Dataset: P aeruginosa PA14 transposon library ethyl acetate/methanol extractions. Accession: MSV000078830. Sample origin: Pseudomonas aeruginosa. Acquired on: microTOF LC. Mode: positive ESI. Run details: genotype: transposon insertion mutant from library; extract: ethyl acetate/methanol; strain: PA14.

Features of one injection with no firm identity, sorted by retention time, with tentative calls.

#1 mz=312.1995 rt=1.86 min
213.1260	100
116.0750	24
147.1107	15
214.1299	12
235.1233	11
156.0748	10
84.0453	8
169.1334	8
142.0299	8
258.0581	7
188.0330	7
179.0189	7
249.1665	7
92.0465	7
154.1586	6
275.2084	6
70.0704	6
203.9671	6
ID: Ion formula probably C20H26NO2+. This scan alone may not settle the call.
Peaks:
84.0453 C4H6NO+
154.1586 C10H20N+ (C10H6O2 lost)
213.1260 C15H17O+ (C5H9NO lost)
249.1665 C19H21+ (CH5NO2 lost)

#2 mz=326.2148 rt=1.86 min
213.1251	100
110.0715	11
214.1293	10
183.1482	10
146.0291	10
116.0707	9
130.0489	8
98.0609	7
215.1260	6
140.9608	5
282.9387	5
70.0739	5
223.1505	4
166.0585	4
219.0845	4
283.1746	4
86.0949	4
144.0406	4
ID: Ion formula probably C21H28NO2+. This scan alone may not settle the call.
Peaks:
98.0609 C5H8NO+
116.0707 C5H10NO2+
213.1251 C15H17O+ (C6H11NO lost)
223.1505 C17H19+ (C4H9NO2 lost)

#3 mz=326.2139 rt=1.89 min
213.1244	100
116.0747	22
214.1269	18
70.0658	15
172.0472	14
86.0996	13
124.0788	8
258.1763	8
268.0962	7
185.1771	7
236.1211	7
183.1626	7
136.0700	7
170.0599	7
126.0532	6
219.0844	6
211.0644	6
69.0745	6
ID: Ion formula probably C21H28NO2+. This scan alone may not settle the call. Some main peaks are unassigned, so the spectrum may be mixed.

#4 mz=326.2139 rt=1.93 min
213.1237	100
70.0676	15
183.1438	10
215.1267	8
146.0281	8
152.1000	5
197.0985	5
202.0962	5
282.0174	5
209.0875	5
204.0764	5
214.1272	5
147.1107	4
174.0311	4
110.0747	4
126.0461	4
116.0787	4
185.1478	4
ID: Ion formula probably C21H28NO2+. This scan alone may not settle the call. Some main peaks are unassigned, so the spectrum may be mixed.

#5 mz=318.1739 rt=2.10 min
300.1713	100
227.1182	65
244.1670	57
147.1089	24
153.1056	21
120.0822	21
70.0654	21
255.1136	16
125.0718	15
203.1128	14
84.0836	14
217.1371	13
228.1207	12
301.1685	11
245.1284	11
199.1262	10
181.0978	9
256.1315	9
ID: Ion formula probably C18H24NO4+. This scan alone may not settle the call. Some main peaks are unassigned, so the spectrum may be mixed.

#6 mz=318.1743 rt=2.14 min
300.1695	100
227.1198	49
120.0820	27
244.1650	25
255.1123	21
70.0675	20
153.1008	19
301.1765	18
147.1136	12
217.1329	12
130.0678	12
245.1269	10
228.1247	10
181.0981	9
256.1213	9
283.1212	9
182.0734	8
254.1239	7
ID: Ion formula probably C18H24NO4+. This scan alone may not settle the call. Some main peaks are unassigned, so the spectrum may be mixed.

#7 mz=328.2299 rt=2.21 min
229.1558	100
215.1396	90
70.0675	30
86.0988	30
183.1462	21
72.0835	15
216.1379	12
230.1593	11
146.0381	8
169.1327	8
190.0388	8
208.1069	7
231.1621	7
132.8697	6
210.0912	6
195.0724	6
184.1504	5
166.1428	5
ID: Ion formula probably C21H30NO2+. This spectrum alone may not be enough to confirm it. Some main peaks are unassigned, so the spectrum may be mixed.

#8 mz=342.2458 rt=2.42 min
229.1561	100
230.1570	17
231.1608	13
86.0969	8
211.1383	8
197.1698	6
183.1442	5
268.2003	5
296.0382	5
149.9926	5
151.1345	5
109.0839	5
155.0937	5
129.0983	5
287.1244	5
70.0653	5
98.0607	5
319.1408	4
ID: Ion formula probably C22H32NO2+. This scan alone may not settle the call.
Peaks:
70.0653 C4H8N+
86.0969 C5H12N+
98.0607 C5H8NO+
229.1561 C16H21O+ (C6H11NO lost)
